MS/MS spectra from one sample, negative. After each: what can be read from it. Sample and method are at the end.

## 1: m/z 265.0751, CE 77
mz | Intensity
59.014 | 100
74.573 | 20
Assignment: The ion is C10H17O6S-. This scan alone may not settle the call. Retention time: 356 s.
Annotated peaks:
59.014: C2H3O2-

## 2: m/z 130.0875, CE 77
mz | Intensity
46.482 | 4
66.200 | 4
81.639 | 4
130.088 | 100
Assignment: The ion is C6H12NO2-. This scan alone may not settle the call. Retention time: 356 s.

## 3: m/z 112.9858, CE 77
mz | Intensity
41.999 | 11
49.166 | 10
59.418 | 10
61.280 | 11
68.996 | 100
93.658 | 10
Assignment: Tentatively Trifluoroacetic acid, O=C(O)C(F)(F)F or a related isomer (C2HF3O2, [M-H]-). Likely class: Carboxylic acids and derivatives. Retention time: 356 s.
Annotated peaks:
68.996: CF3- (loss of CO2)
Possible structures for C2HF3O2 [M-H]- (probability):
Trifluoroacetic acid, O=C(O)C(F)(F)F, p=0.49
other, p=0.51

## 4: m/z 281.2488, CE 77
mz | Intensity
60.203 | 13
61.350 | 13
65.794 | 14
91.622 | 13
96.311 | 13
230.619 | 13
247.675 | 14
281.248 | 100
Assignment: The ion is C18H33O2-. This scan alone may not settle the call. Retention time: 356 s.

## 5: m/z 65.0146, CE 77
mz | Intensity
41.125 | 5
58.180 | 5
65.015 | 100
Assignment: Ion formula probably C3HN2-. This scan alone may not settle the call. Retention time: 356 s.

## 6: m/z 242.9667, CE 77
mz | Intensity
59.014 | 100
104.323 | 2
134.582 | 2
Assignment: Ion C9H8BrO3-, likely [M-H]- of C9H9BrO3; structure open. This scan alone may not settle the call. Retention time: 357 s.
Annotated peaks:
59.014: C2H3O2-
Possible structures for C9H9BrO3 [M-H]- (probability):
(3-bromo-4-hydroxyphenyl)methyl acetate, CC(=O)OCc1ccc(O)c(Br)c1, p=0.15
(3-bromo-2-hydroxyphenyl)methyl acetate, CC(=O)OCc1cccc(Br)c1O, p=0.03
other, p=0.82

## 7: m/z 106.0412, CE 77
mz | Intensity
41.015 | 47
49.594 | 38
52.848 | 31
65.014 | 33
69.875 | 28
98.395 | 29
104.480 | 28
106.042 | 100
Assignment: Ion C5H4N3-, likely [M-H]- of C5H5N3; structure open. Retention time: 358 s.

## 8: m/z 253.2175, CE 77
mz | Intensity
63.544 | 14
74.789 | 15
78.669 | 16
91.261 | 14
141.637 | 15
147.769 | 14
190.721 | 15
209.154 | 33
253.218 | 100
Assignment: The ion is C16H29O2-. This scan alone may not settle the call. Retention time: 358 s.

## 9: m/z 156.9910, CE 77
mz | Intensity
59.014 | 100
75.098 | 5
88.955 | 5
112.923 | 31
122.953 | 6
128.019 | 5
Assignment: Mass differences fit H3PO4 to 59.014. Retention time: 358 s.

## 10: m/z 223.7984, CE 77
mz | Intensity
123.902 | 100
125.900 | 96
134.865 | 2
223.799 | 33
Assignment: Likely inorganic or metal-containing ion. This scan alone may not settle the call. Retention time: 359 s.

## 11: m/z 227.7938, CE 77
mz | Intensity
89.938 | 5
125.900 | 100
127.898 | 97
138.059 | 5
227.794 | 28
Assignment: Likely inorganic or metal-containing ion. Retention time: 359 s.

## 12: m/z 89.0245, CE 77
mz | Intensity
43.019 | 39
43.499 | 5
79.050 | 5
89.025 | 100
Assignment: The ion is C3H5O3-. This scan alone may not settle the call. Retention time: 359 s.
Annotated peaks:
43.019: C2H3O- (loss of CH2O2)
89.025: C3H5O3- precursor

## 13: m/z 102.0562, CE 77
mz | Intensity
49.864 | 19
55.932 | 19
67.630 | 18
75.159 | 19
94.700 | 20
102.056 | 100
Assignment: The ion is C4H8NO2-. This scan alone may not settle the call. Retention time: 359 s.

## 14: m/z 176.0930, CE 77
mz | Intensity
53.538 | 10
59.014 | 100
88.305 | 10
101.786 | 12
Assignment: The ion is C7H14NO4-. This scan alone may not settle the call. Retention time: 359 s.
Annotated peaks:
59.014: C2H3O2-

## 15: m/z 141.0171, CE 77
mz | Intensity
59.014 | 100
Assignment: Ion formula probably C4H6NaO4-. This ion alone may not settle the call. Retention time: 359 s.
Annotated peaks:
59.014: C2H3O2- (loss of C2H3NaO2)

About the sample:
MS platform: Thermo Orbitrap Exploris 240
Run type: pooled QC
Sample metadata: material: Bacterial cells
Dataset: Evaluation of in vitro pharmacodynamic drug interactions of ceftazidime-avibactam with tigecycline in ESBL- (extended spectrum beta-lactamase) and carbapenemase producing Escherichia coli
